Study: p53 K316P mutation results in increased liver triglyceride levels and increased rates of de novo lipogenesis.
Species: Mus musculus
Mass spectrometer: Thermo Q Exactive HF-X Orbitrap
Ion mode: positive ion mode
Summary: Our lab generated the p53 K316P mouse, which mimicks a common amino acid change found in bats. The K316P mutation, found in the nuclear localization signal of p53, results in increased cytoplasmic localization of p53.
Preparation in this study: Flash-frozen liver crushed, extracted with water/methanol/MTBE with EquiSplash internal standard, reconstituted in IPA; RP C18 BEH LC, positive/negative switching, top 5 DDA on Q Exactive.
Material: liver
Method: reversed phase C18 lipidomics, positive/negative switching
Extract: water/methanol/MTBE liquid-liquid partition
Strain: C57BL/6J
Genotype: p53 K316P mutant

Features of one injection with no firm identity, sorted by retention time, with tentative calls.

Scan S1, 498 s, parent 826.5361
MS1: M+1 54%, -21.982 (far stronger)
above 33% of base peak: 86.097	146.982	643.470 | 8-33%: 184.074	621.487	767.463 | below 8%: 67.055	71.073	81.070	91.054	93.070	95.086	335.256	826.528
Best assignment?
C46H78NNaO8P+; most likely C46H78NO8P as [M+Na]+. No structure assigned. Likely class: Glycerophospholipids.
Peak formulas, by exact mass: m/z 81.070 C6H9+ | m/z 86.097 C5H12N+ | m/z 95.086 C7H11+ | m/z 146.982 C2H5NaO4P+ | m/z 335.256 C19H36NaO3+ | m/z 767.463 C43H69NaO8P+ (loss of C3H9N)

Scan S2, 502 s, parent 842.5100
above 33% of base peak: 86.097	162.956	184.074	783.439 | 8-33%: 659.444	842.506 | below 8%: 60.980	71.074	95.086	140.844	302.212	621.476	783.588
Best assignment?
Probably PC 38:7, C46H78NO8P, as [M+K]+. This ion alone may not settle the call.
Peak formulas, by exact mass: m/z 86.097 C5H12N+ | m/z 95.086 C7H11+ | m/z 162.956 C2H5KO4P+ | m/z 302.212 C19H28NO2+ | m/z 783.439 C43H69KO8P+ (loss of C3H9N) | m/z 842.506 precursor

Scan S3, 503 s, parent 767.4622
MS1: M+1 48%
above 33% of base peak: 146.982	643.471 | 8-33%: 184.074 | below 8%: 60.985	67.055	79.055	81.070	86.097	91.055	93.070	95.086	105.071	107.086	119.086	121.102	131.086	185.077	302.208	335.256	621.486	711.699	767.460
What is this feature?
Best ion formula, uncertain: C43H69NaO8P+. This ion alone may not settle the call.
Peak formulas, by exact mass: m/z 67.055 C5H7+ | m/z 79.055 C6H7+ | m/z 81.070 C6H9+ | m/z 91.055 C7H7+ | m/z 93.070 C7H9+ | m/z 95.086 C7H11+ | m/z 119.086 C9H11+ | m/z 146.982 C2H5NaO4P+ | m/z 184.074 C9H12O4+• | m/z 335.256 C19H36NaO3+ | m/z 621.486 C39H66NaO4+ (loss of C4H3O4P) | m/z 643.471 C41H64NaO4+ (loss of C2H5O4P) | m/z 767.460 precursor

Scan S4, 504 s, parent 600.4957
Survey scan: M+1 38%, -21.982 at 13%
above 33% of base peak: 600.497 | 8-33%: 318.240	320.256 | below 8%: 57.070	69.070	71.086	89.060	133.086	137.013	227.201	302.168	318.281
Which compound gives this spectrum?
Formula candidates: C33H66N3O6+, score 0.22. By mass alone: 89.060 C4H9O2+, 57.070 C4H9+.

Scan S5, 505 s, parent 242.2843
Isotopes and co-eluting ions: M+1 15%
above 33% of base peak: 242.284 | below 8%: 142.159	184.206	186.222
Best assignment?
Likely Tetrabutylammonium, CCCC[N+](CCCC)(CCCC)CCCC or a close isomer (C16H36N, [M]+). Likely class: Organonitrogen compounds.
Candidates for C16H36N [M]+, with the chance of each: Tetrabutylammonium, CCCC[N+](CCCC)(CCCC)CCCC (0.48) | none of these (0.52)
Peak formulas, by exact mass: m/z 142.159 C9H20N+ (loss of C7H16) | m/z 184.206 C12H26N+ (loss of C4H10) | m/z 186.222 C12H28N+ (loss of C4H8) | m/z 242.284 precursor

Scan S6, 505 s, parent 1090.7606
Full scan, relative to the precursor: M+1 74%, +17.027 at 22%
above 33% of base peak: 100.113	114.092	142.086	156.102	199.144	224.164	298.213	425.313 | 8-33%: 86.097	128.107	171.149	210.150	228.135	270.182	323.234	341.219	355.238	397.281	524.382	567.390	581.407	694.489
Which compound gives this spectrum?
C55H100N11O11+; most likely C55H99N11O11 as [M+H]+. No structure assigned.
Candidates for C55H99N11O11 [M+H]+, with the chance of each: CCC1NC(=O)CN(C)C(=O)C(C(C)C)N(C)C(=O)C(CC(C)C)N(C)C(=O)C(CC(C)C)N(C)C(=O)C(C)NC(=O)C(C)NC(=O)C(CC(C)C)N(C)C(=O)C(C(C)C)NC(=O)C(CC(C)C)N(C)C(=O)CN(C)C1=O (0.17) | none of these (0.83)
Peak formulas, by exact mass: m/z 86.097 C5H12N+ | m/z 100.113 C6H14N+ | m/z 114.092 C6H12NO+ | m/z 128.107 C7H14NO+ | m/z 142.086 C7H12NO2+ | m/z 156.102 C8H14NO2+ | m/z 171.149 C9H19N2O+ | m/z 199.144 C10H19N2O2+ | m/z 210.150 C12H20NO2+ | m/z 224.164 C13H22NO2+ | m/z 228.135 C10H18N3O3+ | m/z 270.182 C13H24N3O3+ | m/z 298.213 C15H28N3O3+ | m/z 323.234 C18H31N2O3+

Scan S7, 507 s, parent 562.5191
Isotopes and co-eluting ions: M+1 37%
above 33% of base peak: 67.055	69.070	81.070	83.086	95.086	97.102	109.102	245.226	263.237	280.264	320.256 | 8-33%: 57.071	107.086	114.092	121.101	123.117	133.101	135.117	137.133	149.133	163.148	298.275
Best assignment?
Best ion formula, uncertain: C36H68NO3+. This spectrum alone may not be enough to confirm it.
Peak formulas, by exact mass: m/z 57.071 C4H9+ | m/z 67.055 C5H7+ | m/z 69.070 C5H9+ | m/z 81.070 C6H9+ | m/z 83.086 C6H11+ | m/z 95.086 C7H11+ | m/z 97.102 C7H13+ | m/z 107.086 C8H11+ | m/z 109.102 C8H13+ | m/z 114.092 C6H12NO+ | m/z 121.101 C9H13+ | m/z 123.117 C9H15+ | m/z 133.101 C10H13+ | m/z 135.117 C10H15+ | m/z 137.133 C10H17+ | m/z 149.133 C11H17+ | m/z 163.148 C12H19+ | m/z 245.226 C18H29+ | m/z 263.237 C18H31O+ | m/z 280.264 C18H34NO+ | m/z 298.275 C18H36NO2+

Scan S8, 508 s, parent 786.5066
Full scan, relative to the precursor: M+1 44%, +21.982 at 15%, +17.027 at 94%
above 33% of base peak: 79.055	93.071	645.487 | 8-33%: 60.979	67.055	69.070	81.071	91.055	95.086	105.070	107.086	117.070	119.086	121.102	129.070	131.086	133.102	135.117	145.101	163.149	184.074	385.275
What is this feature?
Composition C45H73NO8P+; not identified further. Likely class: Glycerophospholipids.
Peak formulas, by exact mass: m/z 67.055 C5H7+ | m/z 69.070 C5H9+ | m/z 79.055 C6H7+ | m/z 81.071 C6H9+ | m/z 91.055 C7H7+ | m/z 93.071 C7H9+ | m/z 95.086 C7H11+ | m/z 105.070 C8H9+ | m/z 107.086 C8H11+ | m/z 117.070 C9H9+ | m/z 119.086 C9H11+ | m/z 121.102 C9H13+ | m/z 129.070 C10H9+ | m/z 131.086 C10H11+ | m/z 133.102 C10H13+ | m/z 135.117 C10H15+ | m/z 145.101 C11H13+ | m/z 163.149 C12H19+ | m/z 184.074 C5H15NO4P+ | m/z 385.275 C25H37O3+
